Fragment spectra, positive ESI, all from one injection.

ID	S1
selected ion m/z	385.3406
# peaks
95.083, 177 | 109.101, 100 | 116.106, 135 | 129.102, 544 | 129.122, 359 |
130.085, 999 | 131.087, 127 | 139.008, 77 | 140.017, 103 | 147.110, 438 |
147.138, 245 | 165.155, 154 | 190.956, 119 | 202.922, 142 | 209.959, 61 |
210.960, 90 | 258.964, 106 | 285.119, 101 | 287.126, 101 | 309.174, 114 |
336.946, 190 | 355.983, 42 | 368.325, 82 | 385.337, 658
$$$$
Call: Small ions: 147.138 C8H19O2+, 109.101 C8H13+. RT = 349 s

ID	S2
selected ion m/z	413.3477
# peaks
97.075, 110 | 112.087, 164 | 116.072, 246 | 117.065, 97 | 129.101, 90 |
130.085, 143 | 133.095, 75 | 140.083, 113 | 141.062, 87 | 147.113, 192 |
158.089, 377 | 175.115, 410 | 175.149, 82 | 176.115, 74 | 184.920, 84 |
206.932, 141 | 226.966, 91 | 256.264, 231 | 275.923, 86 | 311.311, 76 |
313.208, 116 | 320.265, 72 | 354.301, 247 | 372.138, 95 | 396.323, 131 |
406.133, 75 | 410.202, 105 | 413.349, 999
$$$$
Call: Composition C22H45N4O3+; not identified further. RT = 359 s

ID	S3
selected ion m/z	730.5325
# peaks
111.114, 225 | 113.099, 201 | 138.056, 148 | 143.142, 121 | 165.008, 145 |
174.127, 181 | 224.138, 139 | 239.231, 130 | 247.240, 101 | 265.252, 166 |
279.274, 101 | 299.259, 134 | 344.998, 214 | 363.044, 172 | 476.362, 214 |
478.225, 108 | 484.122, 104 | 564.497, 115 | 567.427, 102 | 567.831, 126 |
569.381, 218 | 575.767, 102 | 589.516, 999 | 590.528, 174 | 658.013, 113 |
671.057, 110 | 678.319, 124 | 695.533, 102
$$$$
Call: Ion formula probably C40H77NO8P+. RT = 363 s.
Peaks: 138.056: C7H8NO2+; 143.142: C9H19O+; 174.127: C12H16N+; 247.240: C18H31+; 265.252: C18H33O+; 299.259: C18H35O3+; 564.497: C35H66NO4+; 589.516: C38H69O4+; 590.528: C34H73NO4P+

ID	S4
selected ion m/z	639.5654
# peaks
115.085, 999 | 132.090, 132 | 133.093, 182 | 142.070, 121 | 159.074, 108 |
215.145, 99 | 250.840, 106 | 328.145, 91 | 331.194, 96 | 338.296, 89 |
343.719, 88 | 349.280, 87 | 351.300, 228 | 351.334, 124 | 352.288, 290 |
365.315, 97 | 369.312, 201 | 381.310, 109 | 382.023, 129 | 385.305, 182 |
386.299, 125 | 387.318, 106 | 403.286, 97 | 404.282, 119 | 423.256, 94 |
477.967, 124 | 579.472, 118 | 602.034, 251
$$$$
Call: Ion formula probably C38H75N2O5+. RT = 378 s.
Candidates for C38H74N2O5 [M+H]+, with the chance of each: CCCCCCCCCCCCCCCCC(=O)OC(CCCCCCCC)CCCCCCC(=O)NC(CCCN)C(=O)O (19%); 5-amino-2-(7-tricosanoyloxydecanoylamino)pentanoic acid, CCCCCCCCCCCCCCCCCCCCCCC(=O)OC(CCC)CCCCCC(=O)NC(CCCN)C(=O)O (3%); something else (78%)
Peaks: 115.085: C5H11N2O+; 351.300: C21H39N2O2+; 365.315: C22H41N2O2+; 369.312: C21H41N2O3+; 381.310: C22H41N2O3+; 385.305: C21H41N2O4+; 387.318: C21H43N2O4+

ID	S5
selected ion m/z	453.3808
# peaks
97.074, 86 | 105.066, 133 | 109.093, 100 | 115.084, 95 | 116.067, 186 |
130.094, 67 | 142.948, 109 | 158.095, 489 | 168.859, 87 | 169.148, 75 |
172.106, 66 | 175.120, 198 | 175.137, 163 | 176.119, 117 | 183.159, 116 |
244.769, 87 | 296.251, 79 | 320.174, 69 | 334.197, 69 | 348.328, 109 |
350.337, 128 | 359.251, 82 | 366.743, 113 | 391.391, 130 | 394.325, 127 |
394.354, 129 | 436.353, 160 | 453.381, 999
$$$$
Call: C25H49N4O3+; most likely C25H48N4O3 as [M+H]+. No structure assigned. RT = 381 s

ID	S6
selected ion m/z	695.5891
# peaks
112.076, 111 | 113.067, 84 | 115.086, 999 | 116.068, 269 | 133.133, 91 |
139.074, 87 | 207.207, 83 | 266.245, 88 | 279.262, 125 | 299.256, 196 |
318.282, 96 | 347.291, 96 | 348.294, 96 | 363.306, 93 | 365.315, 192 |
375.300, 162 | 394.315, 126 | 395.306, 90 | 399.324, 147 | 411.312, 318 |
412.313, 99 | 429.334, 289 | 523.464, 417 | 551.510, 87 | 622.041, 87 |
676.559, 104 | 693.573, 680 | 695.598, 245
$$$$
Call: Small ions: 133.133 C6H17N2O+, 115.086 C5H11N2O+. RT = 394 s

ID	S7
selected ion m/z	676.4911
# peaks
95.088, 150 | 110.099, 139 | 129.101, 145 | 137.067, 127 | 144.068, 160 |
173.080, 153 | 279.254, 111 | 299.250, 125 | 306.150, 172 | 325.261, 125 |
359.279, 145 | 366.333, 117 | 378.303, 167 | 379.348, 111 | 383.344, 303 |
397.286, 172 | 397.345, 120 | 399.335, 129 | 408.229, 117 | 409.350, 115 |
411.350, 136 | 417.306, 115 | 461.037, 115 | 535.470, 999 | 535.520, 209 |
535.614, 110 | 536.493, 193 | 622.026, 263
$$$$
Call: Ion formula probably C36H71NO8P+. RT = 395 s.
Peaks: 173.080: C8H13O4+; 359.279: C20H39O5+; 378.303: C23H40NO3+; 397.286: C23H42O3P+; 411.350: C25H47O4+; 535.470: C34H63O4+

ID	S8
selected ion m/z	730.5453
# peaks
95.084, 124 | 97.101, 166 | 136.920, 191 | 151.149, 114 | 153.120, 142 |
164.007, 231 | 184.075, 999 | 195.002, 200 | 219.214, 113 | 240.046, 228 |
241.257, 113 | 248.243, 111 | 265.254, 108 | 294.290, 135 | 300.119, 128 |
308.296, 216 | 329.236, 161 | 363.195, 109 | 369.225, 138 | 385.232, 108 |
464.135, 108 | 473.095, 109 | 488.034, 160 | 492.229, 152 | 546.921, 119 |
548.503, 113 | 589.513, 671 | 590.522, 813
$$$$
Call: Small ions: 151.149 C11H19+, 97.101 C7H13+. RT = 397 s

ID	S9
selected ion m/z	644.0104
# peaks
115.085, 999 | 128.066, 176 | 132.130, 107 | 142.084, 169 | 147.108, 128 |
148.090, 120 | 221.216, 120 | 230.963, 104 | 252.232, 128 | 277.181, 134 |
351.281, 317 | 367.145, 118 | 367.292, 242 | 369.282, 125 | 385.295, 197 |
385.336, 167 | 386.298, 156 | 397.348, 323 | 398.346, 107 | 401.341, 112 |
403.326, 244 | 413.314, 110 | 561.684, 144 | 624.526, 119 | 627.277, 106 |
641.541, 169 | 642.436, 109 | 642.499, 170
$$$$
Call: Small ions: 115.085 C5H11N2O+. RT = 403 s

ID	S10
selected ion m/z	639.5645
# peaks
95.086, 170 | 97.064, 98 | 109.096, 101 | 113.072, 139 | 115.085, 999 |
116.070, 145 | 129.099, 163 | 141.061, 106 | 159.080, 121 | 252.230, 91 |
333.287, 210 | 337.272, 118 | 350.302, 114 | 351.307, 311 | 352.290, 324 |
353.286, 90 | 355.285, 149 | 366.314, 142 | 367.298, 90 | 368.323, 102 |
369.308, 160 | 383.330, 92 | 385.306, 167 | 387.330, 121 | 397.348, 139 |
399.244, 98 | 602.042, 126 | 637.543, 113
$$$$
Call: Ion formula probably C38H75N2O5+. RT = 403 s

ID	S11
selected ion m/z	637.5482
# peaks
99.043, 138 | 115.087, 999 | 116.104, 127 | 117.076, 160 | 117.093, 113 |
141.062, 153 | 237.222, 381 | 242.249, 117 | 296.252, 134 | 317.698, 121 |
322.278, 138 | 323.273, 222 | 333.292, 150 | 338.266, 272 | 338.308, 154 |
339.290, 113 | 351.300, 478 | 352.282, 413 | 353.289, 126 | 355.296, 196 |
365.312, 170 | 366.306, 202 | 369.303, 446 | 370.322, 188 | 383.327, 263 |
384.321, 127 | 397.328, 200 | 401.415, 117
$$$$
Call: Ion formula probably C38H73N2O5+. This scan alone may not settle the call. RT = 423 s.
Candidates for C38H72N2O5 [M+H]+, with the chance of each: CCCCCCCCC=CCCCCCCCC(=O)OC(CCCCCCC)CCCCCCC(=O)NC(CCCN)C(=O)O (9%); CCCCCCCCCC=CCCCCCCCC(=O)OC(CCCCCC)CCCCCCC(=O)NC(CCCN)C(=O)O (9%); CCCCCCC=CCCCCCCCC(=O)OC(CCCCCCCC)CCCCCCCC(=O)NC(CCCN)C(=O)O (6%); CCCCCCCC=CCCCCCCCC(=O)OC(CCCCCCCC)CCCCCCC(=O)NC(CCCN)C(=O)O (3%); something else (73%)
Peaks: 99.043: C5H7O2+; 115.087: C5H11N2O+; 237.222: C16H29O+; 242.249: C15H32NO+; 323.273: C24H35+; 333.292: C21H37N2O+; 338.266: C20H36NO3+; 339.290: C21H39O3+; 351.300: C21H39N2O2+; 352.282: C21H38NO3+; 355.296: C20H39N2O3+; 383.327: C22H43N2O3+; 397.328: C24H45O4+; 401.415: C29H53+

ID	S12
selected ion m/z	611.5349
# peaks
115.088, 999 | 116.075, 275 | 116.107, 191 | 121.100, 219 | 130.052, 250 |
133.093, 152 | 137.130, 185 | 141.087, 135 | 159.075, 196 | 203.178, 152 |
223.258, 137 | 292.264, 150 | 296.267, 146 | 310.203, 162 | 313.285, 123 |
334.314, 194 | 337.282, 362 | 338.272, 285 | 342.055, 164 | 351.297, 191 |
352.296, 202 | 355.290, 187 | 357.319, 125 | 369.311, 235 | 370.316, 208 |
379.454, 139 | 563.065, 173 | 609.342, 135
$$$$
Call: Ion formula probably C36H71N2O5+. Some main peaks are unassigned, so the spectrum may be mixed. RT = 426 s

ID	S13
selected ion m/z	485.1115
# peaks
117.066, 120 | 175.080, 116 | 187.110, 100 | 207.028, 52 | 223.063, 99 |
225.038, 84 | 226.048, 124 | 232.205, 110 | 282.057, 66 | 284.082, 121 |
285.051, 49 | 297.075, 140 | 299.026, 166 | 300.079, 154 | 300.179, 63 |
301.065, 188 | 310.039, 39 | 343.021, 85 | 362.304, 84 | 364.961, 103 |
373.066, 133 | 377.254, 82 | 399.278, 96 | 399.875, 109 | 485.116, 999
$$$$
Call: Ion formula probably C23H21F3N2NaO3S+. This ion alone may not settle the call. RT = 431 s.
Peaks: 117.066: C4H9N2O2+; 485.116: C23H21F3N2NaO3S+ precursor

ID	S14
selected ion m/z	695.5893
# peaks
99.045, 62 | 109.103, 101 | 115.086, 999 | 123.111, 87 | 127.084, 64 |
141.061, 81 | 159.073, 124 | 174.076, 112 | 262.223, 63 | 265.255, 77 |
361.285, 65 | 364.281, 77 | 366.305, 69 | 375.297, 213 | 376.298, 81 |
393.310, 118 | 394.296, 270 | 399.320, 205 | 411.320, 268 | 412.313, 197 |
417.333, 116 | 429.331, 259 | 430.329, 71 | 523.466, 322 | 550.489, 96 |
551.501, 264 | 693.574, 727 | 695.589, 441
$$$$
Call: Small ions: 115.086 C5H11N2O+, 99.045 C5H7O2+. RT = 433 s

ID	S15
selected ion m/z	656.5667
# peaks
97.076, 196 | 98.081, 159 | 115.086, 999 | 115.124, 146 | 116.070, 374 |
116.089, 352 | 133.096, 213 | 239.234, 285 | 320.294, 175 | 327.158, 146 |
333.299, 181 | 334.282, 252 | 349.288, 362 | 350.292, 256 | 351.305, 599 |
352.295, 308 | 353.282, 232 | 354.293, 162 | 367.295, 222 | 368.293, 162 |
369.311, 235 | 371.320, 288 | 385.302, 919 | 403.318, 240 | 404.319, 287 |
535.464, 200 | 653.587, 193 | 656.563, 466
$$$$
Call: Small ions: 116.070 C5H10NO2+, 115.124 C6H15N2+, 115.086 C5H11N2O+, 97.076 C5H9N2+. RT = 436 s

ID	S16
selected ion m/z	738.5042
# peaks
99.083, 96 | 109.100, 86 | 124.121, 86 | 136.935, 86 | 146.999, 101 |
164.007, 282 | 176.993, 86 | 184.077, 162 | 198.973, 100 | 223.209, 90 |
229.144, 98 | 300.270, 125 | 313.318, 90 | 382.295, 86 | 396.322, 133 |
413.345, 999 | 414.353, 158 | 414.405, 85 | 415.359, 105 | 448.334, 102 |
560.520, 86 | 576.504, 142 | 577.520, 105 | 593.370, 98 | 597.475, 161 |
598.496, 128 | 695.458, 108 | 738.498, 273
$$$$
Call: Tentatively the lipid PE 34:2 (C39H74NO8P, [M+Na]+). RT = 437 s.
Peaks: 164.007: C2H8NNaO4P+; 184.077: C12H10NO+; 229.144: C12H21O4+; 300.270: C21H34N+; 413.345: C28H45O2+; 414.405: C27H53NNa+; 415.359: C28H47O2+; 695.458: C37H69NaO8P+; 738.498: C39H74NNaO8P+ precursor

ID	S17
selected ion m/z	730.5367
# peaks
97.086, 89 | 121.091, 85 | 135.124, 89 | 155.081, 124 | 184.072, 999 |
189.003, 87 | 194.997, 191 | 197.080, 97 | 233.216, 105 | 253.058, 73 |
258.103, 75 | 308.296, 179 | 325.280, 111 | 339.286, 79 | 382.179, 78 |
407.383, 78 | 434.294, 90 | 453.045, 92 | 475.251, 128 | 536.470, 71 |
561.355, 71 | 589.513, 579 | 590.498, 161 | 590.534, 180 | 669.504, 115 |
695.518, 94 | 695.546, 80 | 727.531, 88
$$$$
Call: Ion formula probably C40H77NO8P+. RT = 438 s.
Peaks: 184.072: C5H15NO4P+; 197.080: C10H13O4+; 308.296: C20H38NO+; 339.286: C21H39O3+; 536.470: C33H62NO4+; 561.355: C29H54O8P+

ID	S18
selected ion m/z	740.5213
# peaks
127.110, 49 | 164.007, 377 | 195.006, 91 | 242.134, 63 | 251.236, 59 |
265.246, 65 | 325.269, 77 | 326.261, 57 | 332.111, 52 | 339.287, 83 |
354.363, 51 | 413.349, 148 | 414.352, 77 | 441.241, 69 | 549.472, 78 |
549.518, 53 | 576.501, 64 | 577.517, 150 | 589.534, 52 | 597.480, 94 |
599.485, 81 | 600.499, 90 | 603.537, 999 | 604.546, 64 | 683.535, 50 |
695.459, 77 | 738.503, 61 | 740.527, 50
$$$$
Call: C41H75NO8P+; most likely C41H74NO8P as [M+H]+. No structure assigned. Likely class: Glycerophospholipids. This scan alone may not settle the call. RT = 442 s.
Peaks: 251.236: C17H31O+; 339.287: C21H39O3+; 441.241: C23H38O6P+; 576.501: C36H66NO4+; 577.517: C37H69O4+; 600.499: C38H66NO4+; 603.537: C39H71O4+; 695.459: C39H68O8P+; 740.527: C41H75NO8P+ precursor

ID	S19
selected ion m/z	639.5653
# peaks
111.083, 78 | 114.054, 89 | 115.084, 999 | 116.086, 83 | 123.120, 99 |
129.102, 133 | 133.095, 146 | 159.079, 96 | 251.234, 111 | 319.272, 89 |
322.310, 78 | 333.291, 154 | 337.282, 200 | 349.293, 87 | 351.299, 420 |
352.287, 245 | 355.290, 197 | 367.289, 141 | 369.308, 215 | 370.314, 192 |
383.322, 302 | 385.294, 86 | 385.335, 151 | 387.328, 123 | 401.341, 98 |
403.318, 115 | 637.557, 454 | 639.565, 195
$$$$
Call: C38H75N2O5+; most likely C38H74N2O5 as [M+H]+. No structure assigned. RT = 453 s

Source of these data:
MS platform: maXis
Run type: blank
Method: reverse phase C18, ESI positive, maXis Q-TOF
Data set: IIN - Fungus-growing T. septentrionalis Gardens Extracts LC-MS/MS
